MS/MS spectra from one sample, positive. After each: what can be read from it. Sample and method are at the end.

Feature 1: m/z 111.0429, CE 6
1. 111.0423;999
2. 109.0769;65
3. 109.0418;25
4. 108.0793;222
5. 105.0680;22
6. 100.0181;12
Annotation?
Tentative composition C6H7O2+. Eluted at 150 s.

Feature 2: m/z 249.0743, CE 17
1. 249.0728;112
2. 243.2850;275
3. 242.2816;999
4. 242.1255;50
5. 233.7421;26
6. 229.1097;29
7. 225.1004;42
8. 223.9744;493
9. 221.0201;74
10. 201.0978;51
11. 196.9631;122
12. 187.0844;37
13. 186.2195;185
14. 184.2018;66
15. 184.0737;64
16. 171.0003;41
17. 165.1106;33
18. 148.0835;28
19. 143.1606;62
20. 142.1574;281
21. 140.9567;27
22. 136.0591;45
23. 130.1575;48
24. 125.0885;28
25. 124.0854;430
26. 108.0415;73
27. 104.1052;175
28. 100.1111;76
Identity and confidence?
Small ions: 124.0854 C6H10N3+, 104.1052 C5H14NO+, 100.1111 C6H14N+. Commonly read as 104.1052 (choline), though other structures fit. Eluted at 151 s.

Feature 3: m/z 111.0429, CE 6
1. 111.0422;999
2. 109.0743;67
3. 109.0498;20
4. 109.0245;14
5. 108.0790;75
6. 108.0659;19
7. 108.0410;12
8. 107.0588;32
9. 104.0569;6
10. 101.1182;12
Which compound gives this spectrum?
Unassigned. Eluted at 161 s.

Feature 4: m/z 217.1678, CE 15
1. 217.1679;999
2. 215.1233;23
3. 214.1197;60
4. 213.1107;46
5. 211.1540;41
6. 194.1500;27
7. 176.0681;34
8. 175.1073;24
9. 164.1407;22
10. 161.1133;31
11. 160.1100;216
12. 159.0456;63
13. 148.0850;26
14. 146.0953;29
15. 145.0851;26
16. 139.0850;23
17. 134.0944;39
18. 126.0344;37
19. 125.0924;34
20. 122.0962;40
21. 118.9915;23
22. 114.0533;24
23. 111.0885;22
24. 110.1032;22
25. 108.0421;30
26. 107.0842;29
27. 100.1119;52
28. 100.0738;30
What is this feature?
Small ions: 160.1100 C11H14N+, 146.0953 C10H12N+, 145.0851 C7H13O3+, 134.0944 C9H12N+, 122.0962 C8H12N+, 107.0842 C8H11+, 100.1119 C6H14N+. Formula candidates: C14H21N2+ 0.23. Eluted at 154 s.

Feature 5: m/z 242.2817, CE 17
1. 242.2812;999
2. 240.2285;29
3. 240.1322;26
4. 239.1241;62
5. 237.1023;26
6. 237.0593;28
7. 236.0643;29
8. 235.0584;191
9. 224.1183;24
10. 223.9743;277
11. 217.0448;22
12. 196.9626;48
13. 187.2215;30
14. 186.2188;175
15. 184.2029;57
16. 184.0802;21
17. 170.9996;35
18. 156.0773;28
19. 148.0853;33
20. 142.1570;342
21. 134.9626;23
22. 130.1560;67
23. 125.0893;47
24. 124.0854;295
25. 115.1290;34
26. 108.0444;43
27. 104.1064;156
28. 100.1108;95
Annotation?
[M]+ of C16H36N; a weak lead is Tetrabutylammonium, CCCC[N+](CCCC)(CCCC)CCCC or something close to it. Eluted at 150 s.

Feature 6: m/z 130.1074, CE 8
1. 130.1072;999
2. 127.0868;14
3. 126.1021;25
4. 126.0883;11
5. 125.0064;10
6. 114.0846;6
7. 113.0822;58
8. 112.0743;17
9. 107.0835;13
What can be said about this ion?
Ion formula C4H12N5+; adduct and structure open. A better scan would help confirm this. Eluted at 152 s.

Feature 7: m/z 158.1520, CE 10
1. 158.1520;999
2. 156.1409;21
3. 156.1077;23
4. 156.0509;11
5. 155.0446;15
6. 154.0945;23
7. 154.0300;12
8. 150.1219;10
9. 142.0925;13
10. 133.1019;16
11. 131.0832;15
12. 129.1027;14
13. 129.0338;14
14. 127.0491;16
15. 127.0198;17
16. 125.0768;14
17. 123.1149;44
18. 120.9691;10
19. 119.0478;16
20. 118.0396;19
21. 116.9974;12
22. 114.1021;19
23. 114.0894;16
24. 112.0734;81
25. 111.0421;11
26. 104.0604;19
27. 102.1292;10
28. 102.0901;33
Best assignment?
Losses from the precursor: H2O + NH3 to 123.1149, C4H8 to 102.0901. Eluted at 153 s.

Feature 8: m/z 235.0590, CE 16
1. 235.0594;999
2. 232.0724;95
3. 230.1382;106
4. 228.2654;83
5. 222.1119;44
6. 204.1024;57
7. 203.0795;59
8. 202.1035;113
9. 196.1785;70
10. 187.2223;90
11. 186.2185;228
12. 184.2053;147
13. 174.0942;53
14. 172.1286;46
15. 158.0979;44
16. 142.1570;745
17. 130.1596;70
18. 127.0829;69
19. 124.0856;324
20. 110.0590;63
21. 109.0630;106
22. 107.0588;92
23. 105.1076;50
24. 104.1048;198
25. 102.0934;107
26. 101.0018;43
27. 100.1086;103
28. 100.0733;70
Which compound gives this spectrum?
Small ions: 124.0856 C6H10N3+. Eluted at 152 s.

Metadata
Source: Homo sapiens
Mass spectrometer: Agilent 6550 QTOF
Clinical group: unexplained infertility
Method: HILIC positive mode
Material: follicular fluid
Sample: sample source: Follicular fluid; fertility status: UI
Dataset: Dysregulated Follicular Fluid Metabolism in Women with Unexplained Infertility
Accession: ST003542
